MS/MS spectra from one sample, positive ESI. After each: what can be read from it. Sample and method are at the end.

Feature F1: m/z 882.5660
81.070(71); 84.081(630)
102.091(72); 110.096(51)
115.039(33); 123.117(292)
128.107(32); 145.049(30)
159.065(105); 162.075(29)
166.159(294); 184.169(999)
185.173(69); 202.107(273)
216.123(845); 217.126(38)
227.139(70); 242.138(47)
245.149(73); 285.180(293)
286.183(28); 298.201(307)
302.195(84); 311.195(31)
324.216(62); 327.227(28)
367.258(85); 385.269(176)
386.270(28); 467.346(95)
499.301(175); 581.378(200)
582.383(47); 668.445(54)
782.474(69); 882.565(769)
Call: By mass alone: 166.159 C11H20N+, 159.065 C7H11O4+, 123.117 C9H15+, 110.096 C7H12N+, 102.091 C5H12NO+, 84.081 C5H10N+, 81.070 C6H9+. Commonly read as 84.081 (lysine or pipecolate immonium), though other structures fit. tR 3.0 min.

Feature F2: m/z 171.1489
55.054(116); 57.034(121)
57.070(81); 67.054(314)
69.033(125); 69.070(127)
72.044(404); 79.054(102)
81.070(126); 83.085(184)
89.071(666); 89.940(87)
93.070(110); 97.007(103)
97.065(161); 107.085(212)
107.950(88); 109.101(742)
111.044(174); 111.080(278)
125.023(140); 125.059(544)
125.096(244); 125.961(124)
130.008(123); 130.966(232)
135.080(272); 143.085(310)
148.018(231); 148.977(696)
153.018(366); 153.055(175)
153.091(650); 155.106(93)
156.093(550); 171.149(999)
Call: Ion C9H19N2O+, likely [M+H]+ of C9H18N2O; structure open. tR 2.8 min.

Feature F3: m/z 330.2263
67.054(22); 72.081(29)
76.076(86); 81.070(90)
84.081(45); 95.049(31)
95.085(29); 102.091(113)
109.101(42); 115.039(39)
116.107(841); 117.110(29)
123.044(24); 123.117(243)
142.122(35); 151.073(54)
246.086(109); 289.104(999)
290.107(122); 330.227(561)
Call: Ion formula probably C17H32NO5+. A better scan would help confirm this. tR 2.9 min.

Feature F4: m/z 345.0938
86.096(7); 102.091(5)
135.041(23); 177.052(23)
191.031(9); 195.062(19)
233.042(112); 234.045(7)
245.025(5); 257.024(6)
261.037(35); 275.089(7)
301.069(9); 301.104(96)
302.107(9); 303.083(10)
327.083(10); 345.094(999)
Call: Ion formula probably C16H18NaO7+. (p = 0.81). tR 2.9 min.
Fragment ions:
- 345.094 C16H18NaO7+ (precursor)
- 327.083 C16H16NaO6+
- 303.083 C14H16NaO6+
- 301.104 C15H18NaO5+
- 301.069 C14H14NaO6+
- 275.089 C13H16NaO5+
- 261.037 C11H10NaO6+
- 233.042 C10H10NaO5+
- 195.062 C8H12NaO4+
- 191.031 C8H8NaO4+
- 177.052 C8H10NaO3+
- 135.041 C6H8NaO2+

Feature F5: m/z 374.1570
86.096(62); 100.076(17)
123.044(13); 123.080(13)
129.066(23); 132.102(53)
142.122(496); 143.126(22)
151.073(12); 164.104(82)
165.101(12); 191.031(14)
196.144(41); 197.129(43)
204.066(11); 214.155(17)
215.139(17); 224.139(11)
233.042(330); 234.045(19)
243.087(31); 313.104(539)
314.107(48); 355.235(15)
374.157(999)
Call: Ion formula probably C18H25NNaO6+. (p = 0.61). tR 2.8 min.
Fragment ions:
- 374.157 C18H25NNaO6+ (precursor)
- 313.104 C16H18NaO5+
- 233.042 C10H10NaO5+
- 164.104 C8H15NNaO+
- 142.122 C8H16NO+
- 132.102 C6H14NO2+
- 86.096 C5H12N+

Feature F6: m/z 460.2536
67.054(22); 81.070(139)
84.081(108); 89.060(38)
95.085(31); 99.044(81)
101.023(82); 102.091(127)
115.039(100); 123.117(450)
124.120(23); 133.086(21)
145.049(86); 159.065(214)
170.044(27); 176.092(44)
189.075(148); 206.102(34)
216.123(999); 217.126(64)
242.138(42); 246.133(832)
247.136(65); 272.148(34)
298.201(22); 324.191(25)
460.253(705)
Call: Ion C22H38NO9+, likely [M+H]+ of C22H37NO9; structure open. (p = 0.85). tR 3.0 min.
Fragment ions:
- 460.253 C22H38NO9+ (precursor)
- 246.133 C11H20NO5+
- 242.138 C12H20NO4+
- 216.123 C10H18NO4+
- 189.075 C8H13O5+
- 176.092 C7H14NO4+
- 159.065 C7H11O4+
- 145.049 C6H9O4+
- 123.117 C9H15+
- 115.039 C5H7O3+
- 102.091 C5H12NO+
- 101.023 C4H5O3+
- 99.044 C5H7O2+
- 84.081 C5H10N+
- 81.070 C6H9+
Structure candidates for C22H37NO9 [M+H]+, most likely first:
- COC(=O)CCC(=O)OC1CC(C)(C)N(CCOC(=O)CCC(=O)OCCO)C(C)(C)C1 (in silico), p=0.20
- something else, p=0.80

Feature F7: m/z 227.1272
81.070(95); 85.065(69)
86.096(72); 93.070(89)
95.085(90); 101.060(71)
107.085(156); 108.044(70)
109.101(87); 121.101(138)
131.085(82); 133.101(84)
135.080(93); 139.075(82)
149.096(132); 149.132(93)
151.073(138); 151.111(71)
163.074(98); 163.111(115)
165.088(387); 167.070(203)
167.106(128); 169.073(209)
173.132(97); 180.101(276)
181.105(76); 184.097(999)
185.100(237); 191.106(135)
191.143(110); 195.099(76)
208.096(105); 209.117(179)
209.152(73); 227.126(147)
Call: Ion formula probably C12H19O4+. Much of the strong signal is not assigned to this ion. tR 2.9 min.

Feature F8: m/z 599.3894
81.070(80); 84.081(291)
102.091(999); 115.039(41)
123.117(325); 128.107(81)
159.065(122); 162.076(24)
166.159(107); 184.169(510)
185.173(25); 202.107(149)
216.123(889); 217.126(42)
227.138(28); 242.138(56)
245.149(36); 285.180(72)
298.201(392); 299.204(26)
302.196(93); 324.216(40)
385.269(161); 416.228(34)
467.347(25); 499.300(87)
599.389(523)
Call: Formula candidates: C31H55N2O9+ (98% of fragment height). Assuming C31H55N2O9+: fragments: 499.300 C25H43N2O8+, 385.269 C20H37N2O5+, 324.216 C18H30NO4+, 302.196 C15H28NO5+, 298.201 C16H28NO4+, 285.180 C14H25N2O4+, 242.138 C12H20NO4+, 216.123 C10H18NO4+, 202.107 C9H16NO4+, 184.169 C11H22NO+, 166.159 C11H20N+, 159.065 C7H11O4+, 128.107 C7H14NO+, 123.117 C9H15+, 115.039 C5H7O3+, 102.091 C5H12NO+, 84.081 C5H10N+, 81.070 C6H9+. tR 2.9 min.

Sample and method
Study organism: Alternaria
Acquired on: Q Exactive
Preparation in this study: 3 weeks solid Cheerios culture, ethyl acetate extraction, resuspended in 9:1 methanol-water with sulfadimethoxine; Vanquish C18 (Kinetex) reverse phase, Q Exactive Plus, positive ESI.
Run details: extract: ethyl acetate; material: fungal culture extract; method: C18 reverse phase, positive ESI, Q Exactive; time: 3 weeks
Project: Chemical and Genetic Fungal Diversity
Tags: LCMS, ALTERNARIA
